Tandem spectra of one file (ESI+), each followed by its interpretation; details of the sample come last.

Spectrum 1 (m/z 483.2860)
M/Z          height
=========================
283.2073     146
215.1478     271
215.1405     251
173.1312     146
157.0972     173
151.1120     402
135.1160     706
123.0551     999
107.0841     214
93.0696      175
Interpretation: By mass alone: 93.0696 C7H9+. tR 447 s.

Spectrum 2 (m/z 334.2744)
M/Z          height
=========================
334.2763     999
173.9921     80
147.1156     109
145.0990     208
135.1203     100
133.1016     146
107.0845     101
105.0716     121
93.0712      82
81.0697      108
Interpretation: The ion is C21H36NO2+. tR 447 s.

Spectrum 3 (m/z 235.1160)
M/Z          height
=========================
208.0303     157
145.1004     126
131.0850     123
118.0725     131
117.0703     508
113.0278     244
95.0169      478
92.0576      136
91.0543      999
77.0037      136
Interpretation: By mass alone: 131.0850 C10H11+, 117.0703 C9H9+, 91.0543 C7H7+. tR 448 s.

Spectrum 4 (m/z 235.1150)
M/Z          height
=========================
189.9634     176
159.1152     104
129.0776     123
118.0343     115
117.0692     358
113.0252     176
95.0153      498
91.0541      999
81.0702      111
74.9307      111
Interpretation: By mass alone: 91.0541 C7H7+, 81.0702 C6H9+. tR 448 s.

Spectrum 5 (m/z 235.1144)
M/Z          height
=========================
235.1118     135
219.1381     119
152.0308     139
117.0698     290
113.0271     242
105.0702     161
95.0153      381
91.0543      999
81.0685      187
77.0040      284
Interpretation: By mass alone: 117.0698 C9H9+, 105.0702 C8H9+, 91.0543 C7H7+. tR 449 s.

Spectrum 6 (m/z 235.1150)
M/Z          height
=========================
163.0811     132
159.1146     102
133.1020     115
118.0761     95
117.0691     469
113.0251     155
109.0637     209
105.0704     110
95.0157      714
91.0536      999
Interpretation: By mass alone: 133.1020 C10H13+, 105.0704 C8H9+. tR 451 s.

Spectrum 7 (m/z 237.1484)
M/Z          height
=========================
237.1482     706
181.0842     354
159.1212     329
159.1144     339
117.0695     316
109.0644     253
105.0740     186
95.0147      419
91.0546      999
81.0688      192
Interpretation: The ion is C14H21O3+. A better scan would help confirm this. tR 452 s.

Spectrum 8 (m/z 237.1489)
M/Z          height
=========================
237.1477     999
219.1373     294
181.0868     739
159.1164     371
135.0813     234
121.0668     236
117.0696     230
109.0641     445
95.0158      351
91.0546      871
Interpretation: Likely formula C14H20O3 ([M+H]+, ion C14H21O3+). Confidence 0.77. tR 453 s.
Peak assignments: 237.1477 C14H21O3+ (precursor); 219.1373 C14H19O2+; 181.0868 C10H13O3+; 159.1164 C12H15+; 135.0813 C9H11O+; 117.0696 C9H9+; 109.0641 C7H9O+; 91.0546 C7H7+

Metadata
Organism or sample type: Dictyotales
Mass spectrometer: UHPLC-ESI-MS qTof
Preparation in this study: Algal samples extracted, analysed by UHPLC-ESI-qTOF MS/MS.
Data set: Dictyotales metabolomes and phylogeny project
Keywords: Dictyotales, Biogeography, Chemotaxonomy, Phylogeny
